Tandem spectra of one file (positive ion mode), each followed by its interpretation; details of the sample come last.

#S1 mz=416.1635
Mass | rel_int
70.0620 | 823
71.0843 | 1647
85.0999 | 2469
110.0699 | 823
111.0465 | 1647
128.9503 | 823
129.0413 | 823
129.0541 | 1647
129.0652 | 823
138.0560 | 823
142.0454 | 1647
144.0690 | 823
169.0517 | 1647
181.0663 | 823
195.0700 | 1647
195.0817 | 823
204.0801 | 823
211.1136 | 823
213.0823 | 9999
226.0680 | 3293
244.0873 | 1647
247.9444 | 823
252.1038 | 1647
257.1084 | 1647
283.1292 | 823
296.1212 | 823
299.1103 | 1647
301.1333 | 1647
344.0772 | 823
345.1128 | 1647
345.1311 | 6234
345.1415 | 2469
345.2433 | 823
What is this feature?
Losses from the precursor: C8H13NO5 to 213.0823. Tentative composition C15H27N3NaO9+. This ion alone may not settle the call. Retention 367 s.

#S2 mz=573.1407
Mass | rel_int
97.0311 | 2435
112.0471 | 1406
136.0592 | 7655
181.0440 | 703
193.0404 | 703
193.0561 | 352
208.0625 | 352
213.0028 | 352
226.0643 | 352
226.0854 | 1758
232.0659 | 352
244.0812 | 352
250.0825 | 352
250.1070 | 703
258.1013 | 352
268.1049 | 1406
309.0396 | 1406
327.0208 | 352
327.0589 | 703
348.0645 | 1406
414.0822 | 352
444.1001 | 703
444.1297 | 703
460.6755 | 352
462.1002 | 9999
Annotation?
Assigned ions: 444.1297 C16H23N5O8P+, 136.0592 C4H10NO4+. The ion is C19H26N8O11P+. Retention 374 s.

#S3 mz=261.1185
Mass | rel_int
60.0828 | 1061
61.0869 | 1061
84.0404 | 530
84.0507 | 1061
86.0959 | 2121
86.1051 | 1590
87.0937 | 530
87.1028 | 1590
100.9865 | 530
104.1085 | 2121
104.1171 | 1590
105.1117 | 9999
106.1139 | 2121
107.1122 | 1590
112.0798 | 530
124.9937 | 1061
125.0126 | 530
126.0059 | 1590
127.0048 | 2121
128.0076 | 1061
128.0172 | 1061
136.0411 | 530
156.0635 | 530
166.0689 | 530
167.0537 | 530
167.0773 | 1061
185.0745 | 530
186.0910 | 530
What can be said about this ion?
Low-mass fragments fit 104.1171 C4H14N3+, 86.0959 C5H12N+. Possible markers: 86.0959 (leucine or isoleucine immonium). Formula: undetermined. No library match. The spectrum may be mixed. Retention 375 s.

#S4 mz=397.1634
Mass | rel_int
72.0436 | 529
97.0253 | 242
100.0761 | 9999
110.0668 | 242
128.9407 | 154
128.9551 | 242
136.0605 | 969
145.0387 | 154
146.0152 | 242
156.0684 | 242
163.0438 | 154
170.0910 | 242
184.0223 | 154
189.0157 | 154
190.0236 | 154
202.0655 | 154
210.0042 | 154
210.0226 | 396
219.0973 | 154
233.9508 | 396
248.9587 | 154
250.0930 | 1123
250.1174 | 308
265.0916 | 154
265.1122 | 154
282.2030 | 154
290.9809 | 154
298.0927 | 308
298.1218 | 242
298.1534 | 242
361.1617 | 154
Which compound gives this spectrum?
Likely CC(=O)NCCC[S+](C)CC1OC(n2cnc3c(N)ncnc32)C(O)C1O (C16H25N6O4S, [M]+). Likely class: 5'-deoxyribonucleosides. Retention 365 s.
Ranked candidates for C16H25N6O4S [M]+: CC(=O)NCCC[S+](C)CC1OC(n2cnc3c(N)ncnc32)C(O)C1O: 0.74; other: 0.26

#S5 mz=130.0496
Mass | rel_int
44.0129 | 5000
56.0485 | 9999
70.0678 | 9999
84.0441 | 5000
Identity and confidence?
Losses from the precursor: CH2O2 to 84.0441, C2H2O3 to 56.0485. Peaks explained: 84.0441 C4H6NO+, 56.0485 C3H6N+, 44.0129 CH2NO+. Ion C5H8NO3+, likely [M+H]+ of C5H7NO3; structure open. Retention 364 s.
Ranked candidates for C5H7NO3 [M+H]+: Pyroglutamic acid, O=C1CCC(C(=O)O)N1: 0.29; 6-oxa-3-azabicyclo[3.1.0]hexane-2-carboxylic acid, O=C(O)C1NCC2OC21: 0.07; 4-Oxoproline, O=C1CNC(C(=O)O)C1: 0.05; other: 0.59

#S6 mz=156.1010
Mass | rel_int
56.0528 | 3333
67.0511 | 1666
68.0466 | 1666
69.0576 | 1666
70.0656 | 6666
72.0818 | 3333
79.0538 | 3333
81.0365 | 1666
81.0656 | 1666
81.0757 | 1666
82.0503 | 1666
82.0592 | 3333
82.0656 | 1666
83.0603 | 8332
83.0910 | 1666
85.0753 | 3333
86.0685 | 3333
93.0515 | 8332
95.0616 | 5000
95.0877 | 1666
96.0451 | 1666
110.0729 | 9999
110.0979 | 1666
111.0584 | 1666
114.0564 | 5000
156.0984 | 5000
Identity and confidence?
Low-mass fragments fit 96.0451 C5H6NO+, 95.0616 C5H7N2+, 85.0753 C4H9N2+, 83.0603 C4H7N2+, 82.0656 C5H8N+, 72.0818 C4H10N+, 70.0656 C4H8N+. Possible markers: 70.0656 (proline immonium). Formula: undetermined. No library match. Retention 371 s.

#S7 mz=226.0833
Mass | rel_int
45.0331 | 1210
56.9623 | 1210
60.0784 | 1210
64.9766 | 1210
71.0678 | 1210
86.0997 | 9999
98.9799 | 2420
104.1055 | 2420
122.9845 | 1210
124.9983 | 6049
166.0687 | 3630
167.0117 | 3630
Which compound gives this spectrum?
Tentative composition C7H17NO5P+. Much of the strong signal is not assigned to this ion. Retention 371 s.

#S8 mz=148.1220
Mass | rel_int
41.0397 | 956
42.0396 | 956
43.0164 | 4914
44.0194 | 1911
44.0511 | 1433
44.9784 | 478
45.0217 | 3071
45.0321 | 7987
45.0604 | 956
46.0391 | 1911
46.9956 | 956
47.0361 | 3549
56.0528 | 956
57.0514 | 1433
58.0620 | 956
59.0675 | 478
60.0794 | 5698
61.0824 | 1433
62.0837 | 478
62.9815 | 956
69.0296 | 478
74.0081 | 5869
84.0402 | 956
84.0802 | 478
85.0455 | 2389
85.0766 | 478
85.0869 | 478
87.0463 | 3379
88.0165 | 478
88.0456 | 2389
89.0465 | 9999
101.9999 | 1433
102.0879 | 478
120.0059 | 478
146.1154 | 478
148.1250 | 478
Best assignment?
Formula: undetermined. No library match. Retention 367 s.

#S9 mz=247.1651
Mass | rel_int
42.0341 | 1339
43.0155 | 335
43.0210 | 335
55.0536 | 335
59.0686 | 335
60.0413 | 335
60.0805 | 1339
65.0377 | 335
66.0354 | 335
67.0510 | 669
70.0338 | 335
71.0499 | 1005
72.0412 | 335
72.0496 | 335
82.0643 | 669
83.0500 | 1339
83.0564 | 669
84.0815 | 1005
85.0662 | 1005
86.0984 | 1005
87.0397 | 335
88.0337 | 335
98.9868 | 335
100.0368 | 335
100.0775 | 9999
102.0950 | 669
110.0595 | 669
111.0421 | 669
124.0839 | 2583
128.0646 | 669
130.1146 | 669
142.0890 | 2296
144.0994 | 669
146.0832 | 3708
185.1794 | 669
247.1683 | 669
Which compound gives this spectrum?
Tentative composition C11H23N2O4+. This ion alone may not settle the call. Retention 368 s.

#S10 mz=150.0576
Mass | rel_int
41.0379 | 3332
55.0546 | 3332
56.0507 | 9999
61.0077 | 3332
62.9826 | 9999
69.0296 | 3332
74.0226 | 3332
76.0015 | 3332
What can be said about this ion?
Tentative composition C5H12NO2S+. This spectrum alone may not be enough to confirm it. Retention 370 s.
Ranked candidates for C5H11NO2S [M+H]+: Methionine, CSCCC(N)C(=O)O: 0.49; other: 0.51

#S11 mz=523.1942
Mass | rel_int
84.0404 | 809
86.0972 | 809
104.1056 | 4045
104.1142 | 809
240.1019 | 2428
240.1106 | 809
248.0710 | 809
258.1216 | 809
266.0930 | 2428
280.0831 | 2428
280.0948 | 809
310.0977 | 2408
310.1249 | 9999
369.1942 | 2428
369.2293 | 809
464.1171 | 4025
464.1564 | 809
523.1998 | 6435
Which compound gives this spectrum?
Losses from the precursor: C3H9N to 464.1171. Low-mass fragments fit 104.1056 C5H14NO+, 86.0972 C5H12N+. Possible markers: 104.1056 (choline). Formula: undetermined. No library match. Retention 375 s.

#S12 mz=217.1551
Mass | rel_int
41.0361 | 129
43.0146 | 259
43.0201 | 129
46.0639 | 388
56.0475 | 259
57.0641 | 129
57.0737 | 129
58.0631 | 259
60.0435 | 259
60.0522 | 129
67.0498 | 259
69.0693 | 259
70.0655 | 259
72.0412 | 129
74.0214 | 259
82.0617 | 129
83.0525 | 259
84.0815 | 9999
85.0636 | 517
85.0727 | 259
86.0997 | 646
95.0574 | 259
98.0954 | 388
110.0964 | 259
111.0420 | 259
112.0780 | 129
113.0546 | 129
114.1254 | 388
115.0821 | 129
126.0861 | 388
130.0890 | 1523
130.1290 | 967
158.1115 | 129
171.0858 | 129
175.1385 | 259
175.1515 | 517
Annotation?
Tentative composition C10H21N2O3+. This spectrum alone may not be enough to confirm it. Retention 370 s.
Ranked candidates for C10H20N2O3 [M+H]+: N2-acetyl,N6,N6-dimethyllysine, CC(=O)NC(CCCCN(C)C)C(=O)O: 0.50; other: 0.50

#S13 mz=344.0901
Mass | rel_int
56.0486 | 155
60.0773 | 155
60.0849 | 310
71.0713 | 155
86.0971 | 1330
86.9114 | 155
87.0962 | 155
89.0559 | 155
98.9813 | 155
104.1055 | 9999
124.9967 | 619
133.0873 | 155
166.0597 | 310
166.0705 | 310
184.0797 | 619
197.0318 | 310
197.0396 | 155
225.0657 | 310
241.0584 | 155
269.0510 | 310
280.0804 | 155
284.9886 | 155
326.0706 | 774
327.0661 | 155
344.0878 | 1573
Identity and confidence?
Low-mass fragments fit 104.1055 C5H14NO+, 86.0971 C5H12N+. Possible markers: 104.1055 (choline). Formula: undetermined. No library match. Retention 371 s.

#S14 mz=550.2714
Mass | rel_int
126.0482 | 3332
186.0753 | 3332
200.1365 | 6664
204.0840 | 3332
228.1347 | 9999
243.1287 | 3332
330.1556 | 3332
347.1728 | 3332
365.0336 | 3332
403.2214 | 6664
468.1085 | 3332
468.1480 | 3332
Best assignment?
Ion C22H40N5O11+, likely [M+H]+ of C22H39N5O11; structure open. A better scan would help confirm this. Retention 365 s.

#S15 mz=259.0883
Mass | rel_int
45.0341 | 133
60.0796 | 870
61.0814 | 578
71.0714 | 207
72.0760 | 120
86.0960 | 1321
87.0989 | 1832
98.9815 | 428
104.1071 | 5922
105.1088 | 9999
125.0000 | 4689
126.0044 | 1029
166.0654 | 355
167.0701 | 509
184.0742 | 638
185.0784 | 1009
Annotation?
Low-mass fragments fit 104.1071 C5H14NO+, 60.0796 C3H10N+. Possible markers: 104.1071 (choline). Formula: undetermined. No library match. Retention 374 s.

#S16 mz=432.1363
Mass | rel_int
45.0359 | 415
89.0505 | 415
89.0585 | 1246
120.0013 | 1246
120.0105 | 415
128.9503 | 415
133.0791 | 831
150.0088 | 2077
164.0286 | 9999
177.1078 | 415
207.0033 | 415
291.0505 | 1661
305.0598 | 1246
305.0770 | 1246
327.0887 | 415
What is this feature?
Tentative composition C15H27KN3O9+. This ion alone may not settle the call. The spectrum may be mixed. Retention 367 s.

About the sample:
Source: Homo sapiens
Instrument: ABI Sciex 6600 TripleTOF
Study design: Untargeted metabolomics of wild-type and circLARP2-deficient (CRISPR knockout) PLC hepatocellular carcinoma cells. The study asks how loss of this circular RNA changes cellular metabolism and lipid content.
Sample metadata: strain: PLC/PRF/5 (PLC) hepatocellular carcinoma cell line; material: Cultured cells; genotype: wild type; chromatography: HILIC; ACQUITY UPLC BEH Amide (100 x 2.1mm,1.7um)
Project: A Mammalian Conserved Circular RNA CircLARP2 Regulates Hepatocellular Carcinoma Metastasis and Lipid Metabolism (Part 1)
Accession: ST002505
